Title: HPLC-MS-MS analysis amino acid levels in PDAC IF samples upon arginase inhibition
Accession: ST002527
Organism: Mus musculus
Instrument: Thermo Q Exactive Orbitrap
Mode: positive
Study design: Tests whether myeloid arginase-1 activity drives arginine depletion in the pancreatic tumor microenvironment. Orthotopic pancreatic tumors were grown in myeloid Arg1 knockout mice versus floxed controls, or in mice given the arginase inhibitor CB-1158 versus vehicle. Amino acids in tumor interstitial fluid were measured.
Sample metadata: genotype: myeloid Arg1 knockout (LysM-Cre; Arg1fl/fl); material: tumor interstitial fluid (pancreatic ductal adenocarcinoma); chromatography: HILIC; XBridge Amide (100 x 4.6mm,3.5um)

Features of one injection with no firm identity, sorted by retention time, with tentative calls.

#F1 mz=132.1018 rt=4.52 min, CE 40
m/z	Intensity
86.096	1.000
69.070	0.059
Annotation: [M+H]+ of C6H13NO2; a weak lead is Isoleucine, CCC(C)C(N)C(=O)O or something close to it.
Ranked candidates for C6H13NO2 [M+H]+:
- Isoleucine, CCC(C)C(N)C(=O)O, p=32%
- Leucine, CC(C)CC(N)C(=O)O, p=9%
- Norleucine, CCCCC(N)C(=O)O, p=3%
- something else, p=56%
Peaks:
- 86.096: C5H12N+ (loss of CH2O2)
- 69.070: C5H9+ (loss of CH5NO2)

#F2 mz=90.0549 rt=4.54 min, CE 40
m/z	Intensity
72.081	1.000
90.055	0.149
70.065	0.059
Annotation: The ion is C3H8NO2+. Much of the strong signal is not assigned to this ion.

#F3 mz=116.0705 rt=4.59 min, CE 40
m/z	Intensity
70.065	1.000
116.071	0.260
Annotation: [M+H]+ of C5H9NO2; best candidate, uncertain: Proline, O=C(O)C1CCCN1. Likely class: Carboxylic acids and derivatives.
Ranked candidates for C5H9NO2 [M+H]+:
- Proline, O=C(O)C1CCCN1, p=59%
- something else, p=41%
Peaks:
- 116.071: C5H10NO2+ (precursor)
- 70.065: C4H8N+ (loss of CH2O2)

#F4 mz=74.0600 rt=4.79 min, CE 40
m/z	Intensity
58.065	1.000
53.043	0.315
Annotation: The ion is C3H8NO+. A better scan would help confirm this. The spectrum may be mixed.

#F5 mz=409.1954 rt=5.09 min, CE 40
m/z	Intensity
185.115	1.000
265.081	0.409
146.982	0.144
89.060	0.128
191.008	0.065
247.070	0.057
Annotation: [M+Na]+ of C16H35O8P; best candidate, uncertain: bis[2-(2-butoxyethoxy)ethyl] hydrogen phosphate, CCCCOCCOCCOP(=O)(O)OCCOCCOCCCC.
Ranked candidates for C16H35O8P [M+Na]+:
- bis[2-(2-butoxyethoxy)ethyl] hydrogen phosphate, CCCCOCCOCCOP(=O)(O)OCCOCCOCCCC, p=68%
- something else, p=32%
Peaks:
- 265.081: C8H19NaO6P+ (loss of C8H16O2)
- 247.070: C8H17NaO5P+ (loss of C8H18O3)
- 191.008: C4H9NaO5P+
- 185.115: C8H18NaO3+
- 146.982: C2H5NaO4P+
- 89.060: C4H9O2+

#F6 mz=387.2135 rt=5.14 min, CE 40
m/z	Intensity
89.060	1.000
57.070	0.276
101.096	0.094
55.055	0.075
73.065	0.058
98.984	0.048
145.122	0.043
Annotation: [M+H]+ of C16H35O8P; best candidate, uncertain: bis[2-(2-butoxyethoxy)ethyl] hydrogen phosphate, CCCCOCCOCCOP(=O)(O)OCCOCCOCCCC. Likely class: Organic phosphoric acids and derivatives.
Ranked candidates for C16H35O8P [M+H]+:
- bis[2-(2-butoxyethoxy)ethyl] hydrogen phosphate, CCCCOCCOCCOP(=O)(O)OCCOCCOCCCC, p=70%
- something else, p=30%
Peaks:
- 145.122: C8H17O2+
- 101.096: C6H13O+
- 98.984: H4O4P+
- 89.060: C4H9O2+
- 73.065: C4H9O+
- 57.070: C4H9+
- 55.055: C4H7+

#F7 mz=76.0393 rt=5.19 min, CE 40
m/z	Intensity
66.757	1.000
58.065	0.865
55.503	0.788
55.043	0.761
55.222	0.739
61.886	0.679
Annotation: Best ion formula, uncertain: C2H6NO2+. Much of the strong signal is not assigned to this ion.

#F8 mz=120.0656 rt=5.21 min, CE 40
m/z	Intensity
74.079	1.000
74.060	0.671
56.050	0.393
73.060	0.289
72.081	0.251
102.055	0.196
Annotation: Precursor loses CH2O2 to 74.060, CH2O2 + H2O to 56.050. Low-mass fragments fit 102.055 C4H8NO2+, 74.060 C3H8NO+, 72.081 C4H10N+, 56.050 C3H6N+. The spectrum may be mixed.

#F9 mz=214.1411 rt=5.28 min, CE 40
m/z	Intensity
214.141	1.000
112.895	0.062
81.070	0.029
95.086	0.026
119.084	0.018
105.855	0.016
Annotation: The ion is C9H21NNaO3+. Another ion of the same compound would help confirm this.

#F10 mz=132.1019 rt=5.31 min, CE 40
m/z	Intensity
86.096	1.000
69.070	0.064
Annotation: [M+H]+ of C6H13NO2; a weak lead is Isoleucine, CCC(C)C(N)C(=O)O or something close to it. Likely class: Carboxylic acids and derivatives.
Ranked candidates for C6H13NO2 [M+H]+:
- Isoleucine, CCC(C)C(N)C(=O)O, p=32%
- Leucine, CC(C)CC(N)C(=O)O, p=9%
- Norleucine, CCCCC(N)C(=O)O, p=3%
- something else, p=56%
Peaks:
- 86.096: C5H12N+ (loss of CH2O2)
- 69.070: C5H9+ (loss of CH5NO2)

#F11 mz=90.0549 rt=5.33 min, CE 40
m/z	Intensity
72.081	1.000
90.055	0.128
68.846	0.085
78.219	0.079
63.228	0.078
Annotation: The ion is C3H8NO2+. A better scan would help confirm this. Much of the strong signal is not assigned to this ion.

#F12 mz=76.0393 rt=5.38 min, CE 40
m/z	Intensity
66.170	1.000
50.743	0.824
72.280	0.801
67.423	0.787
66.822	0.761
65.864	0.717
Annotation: Best ion formula, uncertain: C2H6NO2+. A better scan would help confirm this. Much of the strong signal is not assigned to this ion.

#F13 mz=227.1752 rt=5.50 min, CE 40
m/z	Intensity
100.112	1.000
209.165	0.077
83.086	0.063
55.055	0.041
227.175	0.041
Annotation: [M+H]+ of C12H22N2O2; best candidate, uncertain: 1,8-diazacyclotetradecane-2,7-dione, O=C1CCCCC(=O)NCCCCCCN1.
Ranked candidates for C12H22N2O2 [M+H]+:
- 1,8-diazacyclotetradecane-2,7-dione, O=C1CCCCC(=O)NCCCCCCN1, p=64%
- something else, p=36%
Peaks:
- 227.175: C12H23N2O2+ (precursor)
- 209.165: C12H21N2O+ (loss of H2O)
- 100.112: C6H14N+ (loss of C6H9NO2)
- 83.086: C6H11+ (loss of C6H12N2O2)
- 55.055: C4H7+ (loss of C8H16N2O2)

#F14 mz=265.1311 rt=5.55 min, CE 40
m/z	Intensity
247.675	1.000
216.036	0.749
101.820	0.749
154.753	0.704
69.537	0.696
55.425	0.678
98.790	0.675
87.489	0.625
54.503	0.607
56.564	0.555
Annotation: The ion is C12H22KN2O2+. Another ion of the same compound would help confirm this. Much of the strong signal is not assigned to this ion.

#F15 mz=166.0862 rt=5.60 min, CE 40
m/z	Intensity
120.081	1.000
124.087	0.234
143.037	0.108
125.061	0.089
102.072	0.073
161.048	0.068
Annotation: [M+H]+ of C9H11NO2; best candidate, uncertain: Phenylalanine, NC(Cc1ccccc1)C(=O)O.
Ranked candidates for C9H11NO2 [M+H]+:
- Phenylalanine, NC(Cc1ccccc1)C(=O)O, p=69%
- something else, p=31%
Peaks:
- 120.081: C8H10N+ (loss of CH2O2)

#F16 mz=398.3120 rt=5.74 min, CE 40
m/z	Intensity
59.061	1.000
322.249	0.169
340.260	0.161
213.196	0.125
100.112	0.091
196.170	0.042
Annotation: Formula candidates: C20H40N5O3+ 0.81. The first would be C20H39N5O3 as [M+H]+. Under C20H40N5O3+: peaks explained: 340.260 C18H34N3O3+, 322.249 C18H32N3O2+, 213.196 C12H25N2O+, 196.170 C12H22NO+, 100.112 C6H14N+, 59.061 C2H7N2+.

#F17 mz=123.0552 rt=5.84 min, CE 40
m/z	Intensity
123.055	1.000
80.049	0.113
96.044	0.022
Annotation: [M+H]+ of C6H6N2O: Nicotinamide, NC(=O)c1cccnc1. Likely class: Pyridines and derivatives.
Ranked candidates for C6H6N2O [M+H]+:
- Nicotinamide, NC(=O)c1cccnc1, p=91%
- something else, p=9%
Peaks:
- 123.055: C6H7N2O+ (precursor)
- 96.044: C5H6NO+ (loss of HCN)
- 80.049: C5H6N+ (loss of HNCO)

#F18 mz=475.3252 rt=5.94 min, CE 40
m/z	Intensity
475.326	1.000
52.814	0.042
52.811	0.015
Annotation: The ion is C24H44N4NaO4+. Another ion of the same compound would help confirm this.

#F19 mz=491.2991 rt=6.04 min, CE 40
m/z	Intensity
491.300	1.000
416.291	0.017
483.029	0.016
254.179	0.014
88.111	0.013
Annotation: The ion is C24H44KN4O4+. Another ion of the same compound would help confirm this.
